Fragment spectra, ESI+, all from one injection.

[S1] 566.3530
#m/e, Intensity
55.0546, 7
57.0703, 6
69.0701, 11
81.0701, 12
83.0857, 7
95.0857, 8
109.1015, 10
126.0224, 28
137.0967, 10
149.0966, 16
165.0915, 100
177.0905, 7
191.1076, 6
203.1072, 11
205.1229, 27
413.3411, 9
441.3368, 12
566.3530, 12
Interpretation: Best ion formula, uncertain: C31H52NO6S+. A better scan would help confirm this. Estimated probability 0.78. tR 432 s.
Peak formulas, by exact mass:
  55.0546 C4H7+
  57.0703 C4H9+
  69.0701 C5H9+
  81.0701 C6H9+
  83.0857 C6H11+
  95.0857 C7H11+
  109.1015 C8H13+
  126.0224 C2H8NO3S+
  137.0967 C9H13O+
  149.0966 C10H13O+
  165.0915 C10H13O2+
  177.0905 C11H13O2+
  191.1076 C12H15O2+
  203.1072 C13H15O2+
  205.1229 C13H17O2+
  413.3411 C28H45O2+
  566.3530 C31H52NO6S+ (precursor)

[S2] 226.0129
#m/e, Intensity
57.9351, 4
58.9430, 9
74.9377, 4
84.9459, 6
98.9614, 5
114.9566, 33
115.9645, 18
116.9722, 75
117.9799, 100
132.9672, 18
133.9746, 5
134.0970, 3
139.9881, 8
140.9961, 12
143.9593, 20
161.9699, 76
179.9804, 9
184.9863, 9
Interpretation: Likely inorganic or metal-containing ion. Estimated probability 0.80. tR 434 s.

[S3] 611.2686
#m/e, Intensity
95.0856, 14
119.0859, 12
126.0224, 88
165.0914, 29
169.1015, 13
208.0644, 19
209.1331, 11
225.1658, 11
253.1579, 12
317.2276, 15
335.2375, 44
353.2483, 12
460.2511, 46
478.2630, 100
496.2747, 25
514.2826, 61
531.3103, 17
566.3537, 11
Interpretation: Ion C26H47N2O10S2+, likely [M+NH4]+ of C26H43NO10S2; structure open. Estimated probability 0.84. tR 434 s.
Peak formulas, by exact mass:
  95.0856 C7H11+
  119.0859 C9H11+
  126.0224 C2H8NO3S+
  165.0914 C10H13O2+
  169.1015 C13H13+
  208.0644 C7H14NO4S+
  496.2747 C23H46NO6S2+
  514.2826 C26H44NO7S+ (H3NO3S lost)
  531.3103 C26H47N2O7S+ (SO3 lost)
Possible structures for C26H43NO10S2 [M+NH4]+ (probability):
  0.06 CC(CCC(=O)NCCS(=O)(=O)O)C1CCC2C3C(=O)CC4CC(OS(=O)(=O)O)CCC4(C)C3CC(O)C12C (in silico)
  0.04 CC(CCC(=O)NCCS(=O)(=O)O)C1CCC2C3C(OS(=O)(=O)O)CC4CC(=O)CCC4(C)C3CC(O)C12C (in silico)
  0.90 something else

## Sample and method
MS platform: Q Exactive
Study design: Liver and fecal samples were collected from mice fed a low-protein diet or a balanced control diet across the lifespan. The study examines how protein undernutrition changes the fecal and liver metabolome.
Run type: blank
Project: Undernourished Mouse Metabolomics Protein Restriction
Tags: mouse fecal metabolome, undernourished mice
